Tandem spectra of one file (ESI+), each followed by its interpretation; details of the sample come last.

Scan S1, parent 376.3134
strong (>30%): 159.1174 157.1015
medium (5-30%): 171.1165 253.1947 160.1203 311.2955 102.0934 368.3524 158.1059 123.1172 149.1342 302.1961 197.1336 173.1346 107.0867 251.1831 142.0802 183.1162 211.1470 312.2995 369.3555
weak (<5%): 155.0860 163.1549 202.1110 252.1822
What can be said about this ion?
Small ions: 159.1174 C12H15+, 157.1015 C12H13+, 123.1172 C9H15+, 107.0867 C8H11+. Formula: undetermined. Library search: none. Observed at 429 s.

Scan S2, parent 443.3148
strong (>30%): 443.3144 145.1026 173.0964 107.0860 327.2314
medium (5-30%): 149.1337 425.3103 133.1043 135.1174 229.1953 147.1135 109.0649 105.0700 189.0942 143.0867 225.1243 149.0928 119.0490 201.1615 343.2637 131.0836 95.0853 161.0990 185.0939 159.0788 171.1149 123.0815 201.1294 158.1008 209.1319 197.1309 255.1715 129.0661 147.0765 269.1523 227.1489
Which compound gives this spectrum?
Tentative composition C28H43O4+. Observed at 459 s.
Peak assignments: 95.0853 C7H11+; 105.0700 C8H9+; 107.0860 C8H11+; 109.0649 C7H9O+; 119.0490 C8H7O+; 123.0815 C8H11O+; 135.1174 C10H15+; 143.0867 C11H11+; 145.1026 C11H13+; 149.1337 C11H17+; 173.0964 C12H13O+; 201.1294 C14H17O+; 209.1319 C16H17+; 229.1953 C17H25+; 327.2314 C22H31O2+; 343.2637 C23H35O2+; 443.3144 C28H43O4+ (precursor)

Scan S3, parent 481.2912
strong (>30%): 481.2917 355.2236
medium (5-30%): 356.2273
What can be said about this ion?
Ion C28H42NaO5+, likely [M+Na]+ of C28H42O5; structure open. A better scan would help confirm this. Observed at 437 s.
Chance of each structure for C28H42O5 [M+Na]+: Chaxine B, CC(C)C(C)C=CC(C)C1CCC2C(=CC(=O)OC3(C)CCC(O)CC3=O)C(=O)CCC21C: 0.29; other: 0.71
Peak assignments: 355.2236 C21H32NaO3+; 481.2917 C28H42NaO5+ (precursor)

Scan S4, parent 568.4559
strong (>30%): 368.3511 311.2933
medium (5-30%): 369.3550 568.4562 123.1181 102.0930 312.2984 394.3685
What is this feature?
Ion C33H62NO6+, likely [M+H]+ of C33H61NO6; structure open. A better scan would help confirm this. Observed at 441 s.
Chance of each structure for C33H61NO6 [M+H]+: CCCCCCCCCCCCCCCCCC(=O)OCCN1C(C)(C)CC(OC(=O)CCC(=O)O)CC1(C)C (in silico): 0.18; other: 0.82
Peak assignments: 123.1181 C9H15+; 368.3511 C23H46NO2+; 394.3685 C25H48NO2+; 568.4562 C33H62NO6+ (precursor)

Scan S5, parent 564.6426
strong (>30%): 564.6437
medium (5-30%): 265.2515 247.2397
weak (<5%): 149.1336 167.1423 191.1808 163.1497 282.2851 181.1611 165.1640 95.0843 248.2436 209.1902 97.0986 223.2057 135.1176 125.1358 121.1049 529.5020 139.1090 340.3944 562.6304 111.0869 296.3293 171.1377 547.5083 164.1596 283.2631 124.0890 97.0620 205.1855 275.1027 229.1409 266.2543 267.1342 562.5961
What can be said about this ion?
Tentative composition C39H82N+. A better scan would help confirm this. Observed at 466 s.

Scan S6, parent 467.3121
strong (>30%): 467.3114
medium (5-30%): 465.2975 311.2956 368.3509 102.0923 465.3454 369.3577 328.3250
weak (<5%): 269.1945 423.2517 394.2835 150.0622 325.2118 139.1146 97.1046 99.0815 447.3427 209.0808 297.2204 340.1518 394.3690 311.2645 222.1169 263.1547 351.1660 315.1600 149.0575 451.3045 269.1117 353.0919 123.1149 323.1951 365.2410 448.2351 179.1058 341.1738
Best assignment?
Small ions: 102.0923 C5H12NO+, 99.0815 C6H11O+. Formula: undetermined. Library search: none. Observed at 443 s.

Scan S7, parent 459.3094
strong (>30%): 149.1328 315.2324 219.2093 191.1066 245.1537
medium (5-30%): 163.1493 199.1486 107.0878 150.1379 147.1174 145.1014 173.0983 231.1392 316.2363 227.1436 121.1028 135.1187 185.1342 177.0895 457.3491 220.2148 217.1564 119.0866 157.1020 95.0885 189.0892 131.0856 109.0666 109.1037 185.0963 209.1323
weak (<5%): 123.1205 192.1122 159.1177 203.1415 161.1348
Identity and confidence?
Ion C28H43O5+, likely [M+H]+ of C28H42O5; structure open. Observed at 440 s.
Chance of each structure for C28H42O5 [M+H]+: Chaxine B, CC(C)C(C)C=CC(C)C1CCC2C(=CC(=O)OC3(C)CCC(O)CC3=O)C(=O)CCC21C: 0.19; other: 0.81
Peak assignments: 119.0866 C9H11+; 131.0856 C10H11+; 145.1014 C11H13+; 147.1174 C11H15+; 149.1328 C11H17+; 157.1020 C12H13+; 159.1177 C12H15+; 163.1493 C12H19+; 185.0963 C13H13O+; 185.1342 C14H17+; 191.1066 C12H15O2+; 199.1486 C15H19+; 209.1323 C16H17+; 227.1436 C16H19O+; 231.1392 C15H19O2+; 245.1537 C16H21O2+; 315.2324 C21H31O2+

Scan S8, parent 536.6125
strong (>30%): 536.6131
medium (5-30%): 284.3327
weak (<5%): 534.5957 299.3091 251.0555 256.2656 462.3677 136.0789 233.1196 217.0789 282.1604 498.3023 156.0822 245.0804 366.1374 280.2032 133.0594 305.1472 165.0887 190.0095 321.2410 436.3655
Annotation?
Tentative composition C37H78N+. Observed at 433 s.

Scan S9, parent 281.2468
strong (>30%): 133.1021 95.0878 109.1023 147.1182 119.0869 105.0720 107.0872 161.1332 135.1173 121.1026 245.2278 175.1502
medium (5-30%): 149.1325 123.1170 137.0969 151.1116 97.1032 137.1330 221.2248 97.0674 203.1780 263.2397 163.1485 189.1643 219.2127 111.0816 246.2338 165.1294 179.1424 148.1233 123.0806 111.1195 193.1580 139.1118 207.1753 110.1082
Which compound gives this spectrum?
Ion C18H33O2+, likely [M+H]+ of C18H32O2; structure open. Observed at 445 s.
Peak assignments: 109.1023 C8H13+; 111.0816 C7H11O+; 119.0869 C9H11+; 121.1026 C9H13+; 123.0806 C8H11O+; 123.1170 C9H15+; 133.1021 C10H13+; 135.1173 C10H15+; 137.0969 C9H13O+; 137.1330 C10H17+; 139.1118 C9H15O+; 147.1182 C11H15+; 149.1325 C11H17+; 151.1116 C10H15O+; 163.1485 C12H19+; 179.1424 C12H19O+; 207.1753 C14H23O+; 219.2127 C16H27+; 245.2278 C18H29+

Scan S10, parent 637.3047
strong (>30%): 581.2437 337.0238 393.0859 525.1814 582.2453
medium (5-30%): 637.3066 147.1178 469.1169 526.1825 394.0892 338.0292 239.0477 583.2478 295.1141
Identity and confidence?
Tentative composition C33H51O8P2+. Observed at 453 s.
Chance of each structure for C33H50O8P2 [M+H]+: CC(C)(C)c1ccc(OP2(=O)OCC3(CO2)COP(=O)(Oc2ccc(C(C)(C)C)cc2C(C)(C)C)OC3)c(C(C)(C)C)c1: 0.47; other: 0.53
Peak assignments: 147.1178 C11H15+; 239.0477 C11H12O4P+; 295.1141 C22H15O+; 337.0238 C11H15O8P2+; 393.0859 C15H23O8P2+; 469.1169 C21H27O8P2+; 525.1814 C25H35O8P2+; 581.2437 C29H43O8P2+; 637.3066 C33H51O8P2+ (precursor)

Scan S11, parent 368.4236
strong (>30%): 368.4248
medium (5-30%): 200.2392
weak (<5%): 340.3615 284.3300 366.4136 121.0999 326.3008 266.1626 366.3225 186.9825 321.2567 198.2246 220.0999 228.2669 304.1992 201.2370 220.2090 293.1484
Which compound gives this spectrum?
Tentative composition C25H54N+. Observed at 465 s.

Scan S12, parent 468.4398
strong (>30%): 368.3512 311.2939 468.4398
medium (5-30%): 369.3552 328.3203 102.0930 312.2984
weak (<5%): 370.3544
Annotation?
[M+H]+ of C29H57NO3; a weak lead is CCCCCCCCCCCCCCCCCC(=O)OCCN1C(C)(C)CC(O)CC1(C)C or something close to it. Likely class: Fatty Acyls. Observed at 437 s.
Chance of each structure for C29H57NO3 [M+H]+: CCCCCCCCCCCCCCCCCC(=O)OCCN1C(C)(C)CC(O)CC1(C)C: 0.63; other: 0.37
Peak assignments: 311.2939 C20H39O2+; 328.3203 C20H42NO2+; 368.3512 C23H46NO2+; 468.4398 C29H58NO3+ (precursor)

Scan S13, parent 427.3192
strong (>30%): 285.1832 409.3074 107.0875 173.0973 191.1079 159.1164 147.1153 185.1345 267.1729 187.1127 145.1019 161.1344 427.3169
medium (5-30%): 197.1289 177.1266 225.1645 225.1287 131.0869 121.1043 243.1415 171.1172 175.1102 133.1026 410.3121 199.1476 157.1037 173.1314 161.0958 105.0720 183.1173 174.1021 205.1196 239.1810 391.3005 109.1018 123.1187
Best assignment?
Tentative composition C28H43O3+. A better scan would help confirm this. Observed at 441 s.

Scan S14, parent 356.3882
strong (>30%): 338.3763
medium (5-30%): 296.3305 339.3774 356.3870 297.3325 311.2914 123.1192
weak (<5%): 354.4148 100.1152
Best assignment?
Ion formula C23H50NO+; adduct and structure open. A better scan would help confirm this. Observed at 427 s.

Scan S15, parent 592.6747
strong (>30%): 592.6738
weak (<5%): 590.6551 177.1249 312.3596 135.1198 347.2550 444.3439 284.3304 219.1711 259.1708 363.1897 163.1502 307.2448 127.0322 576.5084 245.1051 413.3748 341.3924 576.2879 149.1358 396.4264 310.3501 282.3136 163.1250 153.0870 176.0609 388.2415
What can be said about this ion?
Ion formula C41H86N+; adduct and structure open. A better scan would help confirm this. Observed at 457 s.

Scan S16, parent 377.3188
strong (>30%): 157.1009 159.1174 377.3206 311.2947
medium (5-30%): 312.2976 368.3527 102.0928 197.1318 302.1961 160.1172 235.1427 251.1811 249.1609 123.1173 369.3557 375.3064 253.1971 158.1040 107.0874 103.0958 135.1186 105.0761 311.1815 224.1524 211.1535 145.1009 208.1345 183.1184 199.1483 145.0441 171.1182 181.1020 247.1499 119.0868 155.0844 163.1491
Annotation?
Tentative composition C28H41+. A better scan would help confirm this. Observed at 433 s.

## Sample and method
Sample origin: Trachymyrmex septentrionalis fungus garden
Mass spectrometer: maXis
Extract: dichloromethane:methanol 2:1
Method: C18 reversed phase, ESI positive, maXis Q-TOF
Material: fungus garden
Title: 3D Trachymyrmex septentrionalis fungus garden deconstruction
